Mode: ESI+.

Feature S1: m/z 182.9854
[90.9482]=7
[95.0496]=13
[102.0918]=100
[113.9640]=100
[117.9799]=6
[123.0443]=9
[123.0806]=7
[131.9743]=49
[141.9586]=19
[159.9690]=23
Likely iron adduct ion: FeC5H7N2O2+. Estimated probability 0.70. tR 0.6 min.

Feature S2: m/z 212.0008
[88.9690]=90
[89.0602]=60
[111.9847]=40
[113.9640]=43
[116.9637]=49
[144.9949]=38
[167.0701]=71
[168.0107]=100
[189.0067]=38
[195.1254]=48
Likely iron adduct ion: FeC7H10NO3+. Estimated probability 0.93. tR 0.6 min.

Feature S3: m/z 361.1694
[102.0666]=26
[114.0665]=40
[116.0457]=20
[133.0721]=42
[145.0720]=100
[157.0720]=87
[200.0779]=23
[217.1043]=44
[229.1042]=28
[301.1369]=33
Candidate ion formulas, none certain: C18H25N4O2S+ (score 0.17, explains 75%). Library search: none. tR 0.6 min.

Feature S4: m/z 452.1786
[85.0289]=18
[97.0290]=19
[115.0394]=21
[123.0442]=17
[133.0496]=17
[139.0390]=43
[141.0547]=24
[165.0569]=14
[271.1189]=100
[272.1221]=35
[M+NH4]+ of C18H26O12; a weak lead is COc1cc(OC2OC(COC3OCC(O)(CO)C3O)C(O)C(O)C2O)ccc1O or something close to it. Estimated probability 0.51. tR 0.6 min.
Peak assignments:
  m/z 271.1189 C13H19O6+
  m/z 165.0569 C12H7N+•
  m/z 141.0547 C7H9O3+
  m/z 139.0390 C7H7O3+
  m/z 133.0496 C5H9O4+
  m/z 123.0442 C7H7O2+
  m/z 115.0394 C5H7O3+
  m/z 97.0290 C5H5O2+
  m/z 85.0289 C4H5O2+

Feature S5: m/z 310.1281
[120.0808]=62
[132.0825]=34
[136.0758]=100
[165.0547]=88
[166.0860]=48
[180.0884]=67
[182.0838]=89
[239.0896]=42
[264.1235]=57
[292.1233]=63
Precursor loses CH2O2 to 264.1235. By mass alone: 120.0808 C8H10N+. Commonly read as 120.0808 (phenylalanine immonium), though other structures fit. No confident formula. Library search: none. tR 0.6 min.

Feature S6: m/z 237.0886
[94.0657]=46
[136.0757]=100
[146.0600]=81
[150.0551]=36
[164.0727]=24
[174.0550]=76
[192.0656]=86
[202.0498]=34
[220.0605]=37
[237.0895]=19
Likely calcium adduct ion: CaC7H19NO5+. Estimated probability 0.56. tR 0.6 min.

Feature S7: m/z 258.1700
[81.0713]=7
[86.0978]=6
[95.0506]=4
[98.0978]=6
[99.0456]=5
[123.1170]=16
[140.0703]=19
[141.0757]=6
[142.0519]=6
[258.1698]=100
Ion formula probably C13H24NO4+. This scan alone may not settle the call. tR 0.6 min.

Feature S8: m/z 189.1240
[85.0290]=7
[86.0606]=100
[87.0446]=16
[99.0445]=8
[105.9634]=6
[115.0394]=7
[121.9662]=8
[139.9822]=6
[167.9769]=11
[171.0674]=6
C8H17N2O3+; most likely C8H16N2O3 as [M+H]+. No structure assigned. Estimated probability 0.72. tR 0.6 min.
Peak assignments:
  m/z 115.0394 C5H7O3+
  m/z 99.0445 C5H7O2+
  m/z 87.0446 C4H7O2+
  m/z 86.0606 C4H8NO+
  m/z 85.0290 C4H5O2+

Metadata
Listed for the study as a whole: Homo sapiens, environmental samples
Mass spectrometer: Orbitrap (Q-Exactive)
Preparation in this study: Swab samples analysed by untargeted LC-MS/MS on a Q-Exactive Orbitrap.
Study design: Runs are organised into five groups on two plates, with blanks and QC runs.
Run details: material: swab
